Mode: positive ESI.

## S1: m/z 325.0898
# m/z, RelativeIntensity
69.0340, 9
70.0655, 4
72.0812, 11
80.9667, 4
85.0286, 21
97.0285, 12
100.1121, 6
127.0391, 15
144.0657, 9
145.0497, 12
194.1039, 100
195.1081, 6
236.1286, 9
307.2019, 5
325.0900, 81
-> By mass alone: 145.0497 C6H9O4+, 144.0657 C6H10NO3+, 127.0391 C6H7O3+, 100.1121 C6H14N+, 97.0285 C5H5O2+, 85.0286 C4H5O2+, 72.0812 C4H10N+, 69.0340 C4H5O+. No formula scored well. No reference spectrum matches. Elutes at 27 s.

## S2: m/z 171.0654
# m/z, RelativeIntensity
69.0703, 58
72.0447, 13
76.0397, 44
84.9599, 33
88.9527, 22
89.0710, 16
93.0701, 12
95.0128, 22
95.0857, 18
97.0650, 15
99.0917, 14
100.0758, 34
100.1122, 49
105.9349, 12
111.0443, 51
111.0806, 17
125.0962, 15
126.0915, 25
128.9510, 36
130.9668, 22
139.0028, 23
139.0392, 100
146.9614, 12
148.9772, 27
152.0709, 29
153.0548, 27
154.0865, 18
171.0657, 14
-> Composition C8H11O4+; not identified further. Some main peaks are unassigned, so the spectrum may be mixed. Elutes at 32 s.

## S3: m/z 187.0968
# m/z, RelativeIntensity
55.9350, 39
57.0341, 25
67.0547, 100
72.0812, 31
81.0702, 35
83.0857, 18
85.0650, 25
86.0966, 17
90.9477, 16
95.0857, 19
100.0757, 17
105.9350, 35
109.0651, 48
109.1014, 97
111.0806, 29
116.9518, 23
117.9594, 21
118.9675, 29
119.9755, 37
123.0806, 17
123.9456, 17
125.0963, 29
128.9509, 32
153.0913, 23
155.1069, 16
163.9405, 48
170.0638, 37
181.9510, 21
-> Mass differences fit CH2O2 + H2O to 123.0806. By mass alone: 155.1069 C9H15O2+, 153.0913 C9H13O2+, 125.0963 C8H13O+, 123.0806 C8H11O+, 111.0806 C7H11O+, 109.1014 C8H13+, 109.0651 C7H9O+, 95.0857 C7H11+, 85.0650 C5H9O+, 83.0857 C6H11+, 81.0702 C6H9+, 67.0547 C5H7+. No formula scored well. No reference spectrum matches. Elutes at 42 s.

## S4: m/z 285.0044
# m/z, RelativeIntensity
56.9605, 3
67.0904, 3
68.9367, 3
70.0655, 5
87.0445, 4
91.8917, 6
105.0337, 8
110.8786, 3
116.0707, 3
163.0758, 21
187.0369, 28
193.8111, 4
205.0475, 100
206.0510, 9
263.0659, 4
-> Mass differences fit SO3 to 205.0475. By mass alone: 70.0655 C4H8N+. Formula candidates: C9H10NaO7S+ (score 0.23, explains 44%). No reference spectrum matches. Elutes at 91 s.

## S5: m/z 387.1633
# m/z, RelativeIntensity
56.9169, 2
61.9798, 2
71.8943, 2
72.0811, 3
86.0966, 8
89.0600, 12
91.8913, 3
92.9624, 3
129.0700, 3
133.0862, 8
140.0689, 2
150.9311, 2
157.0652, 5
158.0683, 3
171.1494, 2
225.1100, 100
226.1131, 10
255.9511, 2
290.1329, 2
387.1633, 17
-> Mass differences fit C6H10O5 to 225.1100. By mass alone: 133.0862 C6H13O3+, 89.0600 C4H9O2+, 86.0966 C5H12N+. No formula scored well. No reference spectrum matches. Elutes at 122 s.

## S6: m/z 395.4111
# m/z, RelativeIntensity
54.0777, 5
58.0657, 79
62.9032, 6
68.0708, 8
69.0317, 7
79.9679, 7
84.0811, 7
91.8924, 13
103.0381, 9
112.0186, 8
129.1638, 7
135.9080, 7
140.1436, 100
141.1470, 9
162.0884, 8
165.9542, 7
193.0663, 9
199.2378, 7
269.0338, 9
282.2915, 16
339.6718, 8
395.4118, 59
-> By mass alone: 140.1436 C9H18N+, 129.1638 C9H21+, 84.0811 C5H10N+, 58.0657 C3H8N+. No formula scored well. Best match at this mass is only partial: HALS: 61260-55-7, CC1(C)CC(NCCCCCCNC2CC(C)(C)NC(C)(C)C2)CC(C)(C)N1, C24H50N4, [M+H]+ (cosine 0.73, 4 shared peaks). Elutes at 127 s.

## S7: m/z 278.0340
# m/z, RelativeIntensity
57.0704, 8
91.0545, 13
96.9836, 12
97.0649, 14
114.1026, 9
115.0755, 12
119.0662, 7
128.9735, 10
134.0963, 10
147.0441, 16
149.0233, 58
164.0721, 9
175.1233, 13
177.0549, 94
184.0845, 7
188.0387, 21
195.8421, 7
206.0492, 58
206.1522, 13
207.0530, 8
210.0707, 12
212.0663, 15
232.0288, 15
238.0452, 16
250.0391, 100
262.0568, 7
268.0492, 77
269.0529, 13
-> Mass differences fit CO to 250.0391, CH2O2 to 232.0288. By mass alone: 115.0755 C6H11O2+, 97.0649 C6H9O+, 91.0545 C7H7+, 57.0704 C4H9+. No formula scored well. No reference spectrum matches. Elutes at 128 s.

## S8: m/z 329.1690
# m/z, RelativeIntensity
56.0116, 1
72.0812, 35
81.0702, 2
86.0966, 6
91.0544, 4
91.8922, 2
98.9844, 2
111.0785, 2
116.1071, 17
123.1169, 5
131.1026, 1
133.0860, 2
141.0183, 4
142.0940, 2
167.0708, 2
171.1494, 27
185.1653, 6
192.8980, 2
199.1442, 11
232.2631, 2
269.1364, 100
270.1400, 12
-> By mass alone: 171.1494 C9H19N2O+, 116.1071 C6H14NO+, 86.0966 C5H12N+, 72.0812 C4H10N+. Formula candidates: C19H25N2OS+ (score 0.45, explains 65%). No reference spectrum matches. Elutes at 139 s.

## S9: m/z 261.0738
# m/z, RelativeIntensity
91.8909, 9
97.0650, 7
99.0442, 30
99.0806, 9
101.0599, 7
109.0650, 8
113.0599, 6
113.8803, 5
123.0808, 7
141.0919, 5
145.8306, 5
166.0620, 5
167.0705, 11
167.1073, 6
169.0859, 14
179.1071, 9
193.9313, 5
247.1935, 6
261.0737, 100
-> By mass alone: 167.0705 C9H11O3+, 123.0808 C8H11O+, 113.0599 C6H9O2+, 109.0650 C7H9O+, 101.0599 C5H9O2+, 99.0806 C6H11O+, 99.0442 C5H7O2+, 97.0650 C6H9O+. Formula candidates: C12H14NaO5+ (score 0.08, explains 57%). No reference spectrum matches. Elutes at 150 s.

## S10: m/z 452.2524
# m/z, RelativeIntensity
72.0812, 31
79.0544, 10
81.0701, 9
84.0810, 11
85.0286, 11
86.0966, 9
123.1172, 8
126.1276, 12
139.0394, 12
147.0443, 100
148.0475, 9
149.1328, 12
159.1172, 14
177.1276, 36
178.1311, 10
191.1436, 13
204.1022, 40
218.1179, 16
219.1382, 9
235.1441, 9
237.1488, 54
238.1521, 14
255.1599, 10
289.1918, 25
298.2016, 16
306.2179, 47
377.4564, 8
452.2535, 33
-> By mass alone: 159.1172 C12H15+, 149.1328 C11H17+, 139.0394 C7H7O3+, 126.1276 C8H16N+, 123.1172 C9H15+, 86.0966 C5H12N+, 85.0286 C4H5O2+, 84.0810 C5H10N+, 81.0701 C6H9+, 79.0544 C6H7+, 72.0812 C4H10N+. No formula scored well. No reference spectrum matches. Elutes at 165 s.

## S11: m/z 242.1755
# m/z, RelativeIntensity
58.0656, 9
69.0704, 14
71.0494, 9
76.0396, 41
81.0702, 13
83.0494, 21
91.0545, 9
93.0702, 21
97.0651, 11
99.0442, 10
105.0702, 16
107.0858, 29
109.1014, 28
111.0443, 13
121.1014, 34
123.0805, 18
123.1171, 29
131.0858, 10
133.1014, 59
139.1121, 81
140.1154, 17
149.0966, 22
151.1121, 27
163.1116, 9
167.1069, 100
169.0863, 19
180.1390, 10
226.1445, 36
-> Tentative composition C13H24NO3+. Another ion of the same compound would help confirm this. Elutes at 165 s.
Peak formulas, by exact mass: 69.0704 C5H9+; 71.0494 C4H7O+; 81.0702 C6H9+; 83.0494 C5H7O+; 91.0545 C7H7+; 93.0702 C7H9+; 97.0651 C6H9O+; 99.0442 C5H7O2+; 105.0702 C8H9+; 107.0858 C8H11+; 109.1014 C8H13+; 111.0443 C6H7O2+; 121.1014 C9H13+; 123.0805 C8H11O+; 123.1171 C9H15+; 131.0858 C10H11+; 133.1014 C10H13+; 139.1121 C9H15O+; 149.0966 C10H13O+; 151.1121 C10H15O+; 163.1116 C11H15O+; 167.1069 C10H15O2+; 169.0863 C9H13O3+; 180.1390 C11H18NO+; 226.1445 C12H20NO3+

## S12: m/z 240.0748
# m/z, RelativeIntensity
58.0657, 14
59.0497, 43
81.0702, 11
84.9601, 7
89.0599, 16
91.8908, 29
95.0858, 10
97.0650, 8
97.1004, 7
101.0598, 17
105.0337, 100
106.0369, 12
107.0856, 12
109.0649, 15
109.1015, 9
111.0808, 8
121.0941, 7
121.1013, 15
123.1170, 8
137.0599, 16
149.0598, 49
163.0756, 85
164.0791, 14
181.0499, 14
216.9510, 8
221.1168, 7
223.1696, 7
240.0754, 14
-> By mass alone: 137.0599 C8H9O2+, 109.0649 C7H9O+, 101.0598 C5H9O2+, 97.0650 C6H9O+, 89.0599 C4H9O2+, 81.0702 C6H9+, 58.0657 C3H8N+. Often a marker: 89.0599 (polyethylene glycol unit); isomers are possible. No formula scored well. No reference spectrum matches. Elutes at 169 s.

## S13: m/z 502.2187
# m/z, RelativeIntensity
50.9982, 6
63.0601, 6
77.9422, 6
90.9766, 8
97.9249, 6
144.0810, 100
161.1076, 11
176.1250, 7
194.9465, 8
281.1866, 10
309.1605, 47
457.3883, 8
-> By mass alone: 161.1076 C10H13N2+, 144.0810 C10H10N+. No formula scored well. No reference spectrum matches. Elutes at 185 s.

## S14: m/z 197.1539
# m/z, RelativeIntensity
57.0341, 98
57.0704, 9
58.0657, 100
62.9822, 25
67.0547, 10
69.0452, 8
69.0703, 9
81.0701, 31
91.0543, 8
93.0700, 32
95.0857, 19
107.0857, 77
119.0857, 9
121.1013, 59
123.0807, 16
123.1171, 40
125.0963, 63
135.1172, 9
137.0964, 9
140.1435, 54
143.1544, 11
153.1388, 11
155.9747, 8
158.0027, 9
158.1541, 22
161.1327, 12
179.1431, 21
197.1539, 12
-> Composition C12H21O2+; not identified further. Elutes at 241 s.
Peak formulas, by exact mass: 57.0341 C3H5O+; 57.0704 C4H9+; 67.0547 C5H7+; 69.0703 C5H9+; 81.0701 C6H9+; 91.0543 C7H7+; 93.0700 C7H9+; 95.0857 C7H11+; 107.0857 C8H11+; 119.0857 C9H11+; 121.1013 C9H13+; 123.0807 C8H11O+; 123.1171 C9H15+; 125.0963 C8H13O+; 135.1172 C10H15+; 137.0964 C9H13O+; 161.1327 C12H17+; 179.1431 C12H19O+; 197.1539 C12H21O2+ precursor

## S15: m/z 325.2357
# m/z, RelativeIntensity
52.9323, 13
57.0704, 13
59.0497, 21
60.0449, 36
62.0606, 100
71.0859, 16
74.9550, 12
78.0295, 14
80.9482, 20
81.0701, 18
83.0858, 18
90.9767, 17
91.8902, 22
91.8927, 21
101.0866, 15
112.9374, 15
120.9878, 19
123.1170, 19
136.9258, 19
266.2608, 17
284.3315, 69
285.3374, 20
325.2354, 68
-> By mass alone: 123.1170 C9H15+, 83.0858 C6H11+, 81.0701 C6H9+, 71.0859 C5H11+, 62.0606 C2H8NO+, 60.0449 C2H6NO+, 57.0704 C4H9+. No formula scored well. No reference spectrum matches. Elutes at 349 s.

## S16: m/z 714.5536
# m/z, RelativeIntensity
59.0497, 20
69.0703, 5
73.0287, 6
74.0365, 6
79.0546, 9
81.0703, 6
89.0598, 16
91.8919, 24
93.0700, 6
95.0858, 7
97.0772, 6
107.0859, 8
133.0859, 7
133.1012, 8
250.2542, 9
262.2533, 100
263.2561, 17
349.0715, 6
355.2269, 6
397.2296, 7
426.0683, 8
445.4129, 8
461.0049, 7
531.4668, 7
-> A weak lead: HexCer 34:2;O3, C40H75NO9, [M+H]+. Elutes at 447 s.
Peak formulas, by exact mass: 59.0497 C3H7O+; 69.0703 C5H9+; 73.0287 C3H5O2+; 79.0546 C6H7+; 81.0703 C6H9+; 93.0700 C7H9+; 95.0858 C7H11+; 107.0859 C8H11+; 133.1012 C10H13+; 250.2542 C17H32N+; 262.2533 C18H32N+; 355.2269 C23H31O3+

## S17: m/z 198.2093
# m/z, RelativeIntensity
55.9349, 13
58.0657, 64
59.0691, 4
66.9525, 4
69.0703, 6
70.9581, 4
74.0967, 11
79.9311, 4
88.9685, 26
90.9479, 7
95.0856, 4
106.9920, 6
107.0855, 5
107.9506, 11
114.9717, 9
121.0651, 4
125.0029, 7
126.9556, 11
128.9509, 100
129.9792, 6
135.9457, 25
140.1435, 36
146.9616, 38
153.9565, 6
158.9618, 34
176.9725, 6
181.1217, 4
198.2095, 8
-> By mass alone: 140.1435 C9H18N+. No formula scored well. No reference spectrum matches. Elutes at 526 s.

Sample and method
Source: Mus musculus
MS platform: Q Exactive
Study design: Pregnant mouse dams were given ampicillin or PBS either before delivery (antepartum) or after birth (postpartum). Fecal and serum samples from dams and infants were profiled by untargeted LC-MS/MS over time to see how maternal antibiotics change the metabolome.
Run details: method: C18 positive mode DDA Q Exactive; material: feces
Data set: Maternal Infant Mouse Antibiotics
Repository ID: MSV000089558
